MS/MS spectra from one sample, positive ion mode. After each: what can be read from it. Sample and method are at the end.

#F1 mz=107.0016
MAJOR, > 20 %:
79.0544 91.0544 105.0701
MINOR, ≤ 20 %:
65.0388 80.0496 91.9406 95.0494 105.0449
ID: No annotation. Retention 189 s.

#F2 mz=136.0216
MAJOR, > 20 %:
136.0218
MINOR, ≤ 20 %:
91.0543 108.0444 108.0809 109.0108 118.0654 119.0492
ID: Neutral losses: HCN to 109.0108. Ion formula probably C7H6NS+. Retention 191 s.

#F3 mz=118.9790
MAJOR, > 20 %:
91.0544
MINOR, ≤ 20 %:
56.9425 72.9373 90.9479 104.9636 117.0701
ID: Neutral losses: C2H4 to 90.9479. Retention 193 s.

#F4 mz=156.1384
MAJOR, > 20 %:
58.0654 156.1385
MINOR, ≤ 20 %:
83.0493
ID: Tentatively Triacetonamine, CC1(C)CC(=O)CC(C)(C)N1 or a related isomer (C9H17NO, [M+H]+). Class: Piperidines. Retention 193 s.
Ranked candidates for C9H17NO [M+H]+: Triacetonamine, CC1(C)CC(=O)CC(C)(C)N1: 0.42; other: 0.58

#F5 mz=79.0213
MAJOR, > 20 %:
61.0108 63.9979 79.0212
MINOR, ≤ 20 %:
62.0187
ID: Neutral losses: H2O to 61.0108. Dimethyl sulfoxide, C[S+](C)[O-]; C2H6OS, [M+H]+. No standard was run. Retention 194 s.
Ranked candidates for C2H6OS [M+H]+: Dimethyl sulfoxide, C[S+](C)[O-]: 0.90; other: 0.10

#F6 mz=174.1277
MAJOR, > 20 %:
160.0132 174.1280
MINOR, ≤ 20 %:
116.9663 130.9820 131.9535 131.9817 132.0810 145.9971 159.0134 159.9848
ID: Neutral losses: C3H6 to 132.0810. Ion formula probably C12H16N+. This ion alone may not settle the call. Some main peaks are unassigned, so the spectrum may be mixed. Retention 194 s.

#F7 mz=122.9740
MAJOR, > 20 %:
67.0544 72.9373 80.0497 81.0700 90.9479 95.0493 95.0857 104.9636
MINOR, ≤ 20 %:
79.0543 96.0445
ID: Neutral losses: H2O to 104.9636, CH4O to 90.9479. Retention 195 s.

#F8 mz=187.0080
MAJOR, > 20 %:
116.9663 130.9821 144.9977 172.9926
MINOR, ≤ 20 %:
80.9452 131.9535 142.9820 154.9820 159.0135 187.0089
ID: Neutral losses: CH4O to 154.9820, C2H2O to 144.9977. Retention 196 s.

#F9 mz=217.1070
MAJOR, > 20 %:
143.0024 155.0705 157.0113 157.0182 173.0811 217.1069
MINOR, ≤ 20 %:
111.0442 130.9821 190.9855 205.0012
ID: Ion formula C10H17O5+; adduct and structure open. A better scan would help confirm this. Retention 197 s.

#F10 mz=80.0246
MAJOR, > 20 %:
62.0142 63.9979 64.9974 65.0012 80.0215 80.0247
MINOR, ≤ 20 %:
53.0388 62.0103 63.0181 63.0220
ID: Neutral losses: H2O to 62.0142. Ion formula C2H7OS+; adduct and structure open. The selected precursor is its M+1 isotope peak. Retention 198 s.

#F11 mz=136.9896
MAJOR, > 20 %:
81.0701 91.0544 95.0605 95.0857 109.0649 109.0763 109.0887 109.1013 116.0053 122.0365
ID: Unassigned. Retention 199 s.

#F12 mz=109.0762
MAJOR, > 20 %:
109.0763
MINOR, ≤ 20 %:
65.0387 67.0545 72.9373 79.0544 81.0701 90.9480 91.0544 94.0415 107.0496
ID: Fragments: 67.0545 C5H7+, 65.0387 C5H5+. Ion formula C6H9N2+; adduct and structure open. Retention 199 s.

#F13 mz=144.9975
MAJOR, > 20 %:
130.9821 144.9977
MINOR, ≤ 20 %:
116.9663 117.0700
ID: Reads as inorganic or metal-containing ion. Retention 201 s.

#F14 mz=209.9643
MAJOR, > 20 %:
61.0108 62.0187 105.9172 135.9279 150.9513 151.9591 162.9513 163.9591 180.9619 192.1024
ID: Reads as inorganic or metal-containing ion. Retention 202 s.

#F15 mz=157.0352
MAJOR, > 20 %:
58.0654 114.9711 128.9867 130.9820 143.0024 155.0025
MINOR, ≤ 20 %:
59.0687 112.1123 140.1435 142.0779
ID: Ion formula probably C4H13O2S2+. This ion alone may not settle the call. Retention 203 s.

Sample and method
Mass spectrometer: Q Exactive HF
Method: LC-HRMS Q Exactive HF, positive mode
Setting: river, Luxembourg monitoring
Extract: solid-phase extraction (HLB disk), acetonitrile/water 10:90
Material: river surface water
Title: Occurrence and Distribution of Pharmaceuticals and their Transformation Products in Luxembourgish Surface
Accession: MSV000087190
